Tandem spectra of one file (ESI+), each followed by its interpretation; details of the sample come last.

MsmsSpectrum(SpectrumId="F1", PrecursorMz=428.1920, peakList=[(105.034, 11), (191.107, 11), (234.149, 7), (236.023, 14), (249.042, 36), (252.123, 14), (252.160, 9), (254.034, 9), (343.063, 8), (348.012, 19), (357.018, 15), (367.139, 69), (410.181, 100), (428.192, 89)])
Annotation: Ion C20H30NO9+, likely [M+H]+ of C20H29NO9; structure open. Collision energy 20.
Structure candidates for C20H29NO9 [M+H]+, most likely first: CNCC1CCCCC1(O)c1cc(O)cc(OC2OC(C(=O)O)C(O)C(O)C2O)c1 (in silico) (0.08); CNCC1CCCCC1(O)c1ccc(O)c(OC2OC(C(=O)O)C(O)C(O)C2O)c1 (in silico) (0.03); not listed (0.89)
Peak assignments: m/z 428.192 precursor; m/z 410.181 C20H28NO8+ loss of H2O; m/z 367.139 C18H23O8+ loss of C2H7NO; m/z 252.160 C14H22NO3+ loss of C6H8O6; m/z 252.123 C13H18NO4+ loss of C7H12O5; m/z 234.149 C14H20NO2+ loss of C6H10O7; m/z 191.107 C12H15O2+; m/z 105.034 C7H5O+

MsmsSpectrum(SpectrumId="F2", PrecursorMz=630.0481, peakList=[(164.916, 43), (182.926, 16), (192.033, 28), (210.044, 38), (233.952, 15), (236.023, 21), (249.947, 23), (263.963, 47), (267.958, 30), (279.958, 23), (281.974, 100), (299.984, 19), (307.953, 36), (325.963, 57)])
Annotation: Reads as inorganic or metal-containing ion. Collision energy 60.

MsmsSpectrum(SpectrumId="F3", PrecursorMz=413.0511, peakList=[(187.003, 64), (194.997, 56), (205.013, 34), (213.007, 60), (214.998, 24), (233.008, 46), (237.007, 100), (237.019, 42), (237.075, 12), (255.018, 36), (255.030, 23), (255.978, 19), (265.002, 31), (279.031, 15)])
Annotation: Reads as metal adduct ion. Collision energy 30.

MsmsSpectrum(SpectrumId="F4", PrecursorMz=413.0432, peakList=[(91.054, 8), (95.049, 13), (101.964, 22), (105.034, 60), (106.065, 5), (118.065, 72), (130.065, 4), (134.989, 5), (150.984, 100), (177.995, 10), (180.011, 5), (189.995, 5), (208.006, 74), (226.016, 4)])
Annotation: By mass alone: 118.065 C8H8N+, 106.065 C7H8N+, 95.049 C6H7O+, 91.054 C7H7+. Collision energy 60.

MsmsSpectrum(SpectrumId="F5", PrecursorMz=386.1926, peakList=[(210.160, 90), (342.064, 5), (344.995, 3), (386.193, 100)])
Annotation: Ion C17H28N3O7+, likely [M+H]+ of C17H27N3O7; structure open. Collision energy 10.
Structure candidates for C17H27N3O7 [M+H]+, most likely first: CCCCCC(=O)NCCc1cncn1C1OC(C(=O)O)C(O)C(O)C1O (in silico) (0.21); not listed (0.79)
Peak assignments: m/z 386.193 precursor; m/z 210.160 C11H20N3O+ loss of C6H8O6

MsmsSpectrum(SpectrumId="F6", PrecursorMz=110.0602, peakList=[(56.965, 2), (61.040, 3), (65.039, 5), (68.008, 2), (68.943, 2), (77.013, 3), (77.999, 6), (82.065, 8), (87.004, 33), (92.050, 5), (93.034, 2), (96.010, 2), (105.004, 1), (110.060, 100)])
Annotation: Best ion formula, uncertain: C6H8NO+. Collision energy 20.

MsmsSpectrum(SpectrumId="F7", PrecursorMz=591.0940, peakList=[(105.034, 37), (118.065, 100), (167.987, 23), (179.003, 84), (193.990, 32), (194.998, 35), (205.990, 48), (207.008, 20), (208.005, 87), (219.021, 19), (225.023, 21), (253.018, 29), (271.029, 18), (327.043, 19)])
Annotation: By mass alone: 118.065 C8H8N+. Collision energy 60.

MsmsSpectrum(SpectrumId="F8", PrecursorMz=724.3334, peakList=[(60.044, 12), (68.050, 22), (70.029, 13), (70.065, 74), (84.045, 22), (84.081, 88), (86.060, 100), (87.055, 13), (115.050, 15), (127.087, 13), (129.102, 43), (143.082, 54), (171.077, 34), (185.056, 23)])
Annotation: By mass alone: 171.077 C7H11N2O3+, 143.082 C6H11N2O2+, 129.102 C6H13N2O+, 127.087 C6H11N2O+, 115.050 C4H7N2O2+, 87.055 C3H7N2O+, 86.060 C4H8NO+, 84.081 C5H10N+, 84.045 C4H6NO+, 70.065 C4H8N+, 70.029 C3H4NO+, 68.050 C4H6N+, 60.044 C2H6NO+. Collision energy 80.

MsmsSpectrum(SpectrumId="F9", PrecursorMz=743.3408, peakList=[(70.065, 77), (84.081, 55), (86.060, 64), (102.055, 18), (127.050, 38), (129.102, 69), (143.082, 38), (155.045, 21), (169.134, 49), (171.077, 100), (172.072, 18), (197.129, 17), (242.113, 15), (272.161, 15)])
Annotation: Formula candidates: C39H47N6O9+ (score 0.13, explains 100%). By mass alone: 172.072 C6H10N3O3+, 171.077 C7H11N2O3+, 169.134 C9H17N2O+, 155.045 C6H7N2O3+, 143.082 C6H11N2O2+, 129.102 C6H13N2O+, 127.050 C5H7N2O2+, 102.055 C4H8NO2+, 86.060 C4H8NO+, 84.081 C5H10N+, 70.065 C4H8N+. Collision energy 50.

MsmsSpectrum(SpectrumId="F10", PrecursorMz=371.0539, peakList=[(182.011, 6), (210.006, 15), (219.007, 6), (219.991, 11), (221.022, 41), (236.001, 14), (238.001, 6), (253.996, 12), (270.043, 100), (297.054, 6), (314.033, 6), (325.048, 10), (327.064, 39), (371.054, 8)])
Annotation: Reads as iron adduct ion (FeC13H19N2O7+). Collision energy 20.

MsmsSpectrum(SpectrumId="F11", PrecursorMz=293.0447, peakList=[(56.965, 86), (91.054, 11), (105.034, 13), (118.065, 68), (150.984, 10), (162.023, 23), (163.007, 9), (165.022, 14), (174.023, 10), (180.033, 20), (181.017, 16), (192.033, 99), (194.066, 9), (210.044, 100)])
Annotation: Reads as calcium adduct ion (CaC11H13N2O5+). Collision energy 50.

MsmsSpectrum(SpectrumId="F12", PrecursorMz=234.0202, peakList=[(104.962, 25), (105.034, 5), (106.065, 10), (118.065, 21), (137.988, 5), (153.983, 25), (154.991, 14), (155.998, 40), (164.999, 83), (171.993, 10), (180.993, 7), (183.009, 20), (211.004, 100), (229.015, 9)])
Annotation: No annotation. Collision energy 25.

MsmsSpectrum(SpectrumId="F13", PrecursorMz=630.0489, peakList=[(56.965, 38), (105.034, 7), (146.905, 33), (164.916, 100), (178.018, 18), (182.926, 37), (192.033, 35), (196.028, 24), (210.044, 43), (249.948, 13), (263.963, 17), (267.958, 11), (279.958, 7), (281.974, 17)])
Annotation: Reads as inorganic or metal-containing ion. This scan alone may not settle the call. Collision energy 80.

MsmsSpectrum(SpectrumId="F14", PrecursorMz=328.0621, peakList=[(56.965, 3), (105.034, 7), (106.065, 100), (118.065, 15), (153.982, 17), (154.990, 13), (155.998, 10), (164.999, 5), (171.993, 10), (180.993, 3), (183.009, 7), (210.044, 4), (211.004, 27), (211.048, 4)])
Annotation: Formula candidates: C14H16Cl2N3O2+ (score 0.16, explains 88%). By mass alone: 118.065 C8H8N+, 106.065 C7H8N+. Collision energy 50.

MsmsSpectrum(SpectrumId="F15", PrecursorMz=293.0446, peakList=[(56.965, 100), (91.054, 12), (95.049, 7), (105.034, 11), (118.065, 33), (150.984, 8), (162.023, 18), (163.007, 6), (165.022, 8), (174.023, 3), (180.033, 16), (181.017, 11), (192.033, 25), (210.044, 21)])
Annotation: Reads as calcium adduct ion (CaC11H13N2O5+). Collision energy 60.

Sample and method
Study organism: Homo sapiens
Study: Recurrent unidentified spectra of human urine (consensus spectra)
